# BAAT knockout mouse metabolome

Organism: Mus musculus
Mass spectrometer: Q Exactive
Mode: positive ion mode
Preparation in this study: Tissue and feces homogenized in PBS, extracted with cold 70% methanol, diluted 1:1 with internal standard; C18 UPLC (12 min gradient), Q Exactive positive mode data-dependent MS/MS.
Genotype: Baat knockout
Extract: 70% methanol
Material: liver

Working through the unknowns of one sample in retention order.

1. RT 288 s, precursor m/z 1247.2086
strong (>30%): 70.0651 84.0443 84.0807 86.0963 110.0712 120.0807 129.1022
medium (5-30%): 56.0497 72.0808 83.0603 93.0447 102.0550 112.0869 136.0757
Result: Small ions: 136.0757 C8H10NO+, 112.0869 C5H10N3+, 110.0712 C5H8N3+, 102.0550 C4H8NO2+, 93.0447 C5H5N2+, 86.0963 C5H12N+, 84.0807 C5H10N+, 84.0443 C4H6NO+, 83.0603 C4H7N2+, 72.0808 C4H10N+, 70.0651 C4H8N+, 56.0497 C3H6N+. Commonly read as 136.0757 (tyrosine immonium), 110.0712 (histidine immonium), 86.0963 (leucine or isoleucine immonium), though other structures fit. No formula scored well. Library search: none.

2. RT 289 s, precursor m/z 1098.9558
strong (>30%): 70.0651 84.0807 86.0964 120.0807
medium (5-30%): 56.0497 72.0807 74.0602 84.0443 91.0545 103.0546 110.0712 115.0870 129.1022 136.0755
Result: Small ions: 136.0755 C8H10NO+, 115.0870 C5H11N2O+, 110.0712 C5H8N3+, 103.0546 C8H7+, 91.0545 C7H7+, 86.0964 C5H12N+, 84.0807 C5H10N+, 84.0443 C4H6NO+, 74.0602 C3H8NO+, 72.0807 C4H10N+, 70.0651 C4H8N+, 56.0497 C3H6N+. Commonly read as 136.0755 (tyrosine immonium), 110.0712 (histidine immonium), 86.0964 (leucine or isoleucine immonium), though other structures fit. No formula scored well. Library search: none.

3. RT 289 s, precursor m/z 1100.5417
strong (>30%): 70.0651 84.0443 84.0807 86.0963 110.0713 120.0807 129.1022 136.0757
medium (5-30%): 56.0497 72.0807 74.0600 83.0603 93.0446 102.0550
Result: Small ions: 136.0757 C8H10NO+, 110.0713 C5H8N3+, 102.0550 C4H8NO2+, 93.0446 C5H5N2+, 86.0963 C5H12N+, 84.0807 C5H10N+, 84.0443 C4H6NO+, 83.0603 C4H7N2+, 74.0600 C3H8NO+, 72.0807 C4H10N+, 70.0651 C4H8N+, 56.0497 C3H6N+. Commonly read as 136.0757 (tyrosine immonium), 110.0713 (histidine immonium), 86.0963 (leucine or isoleucine immonium), though other structures fit. No formula scored well. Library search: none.
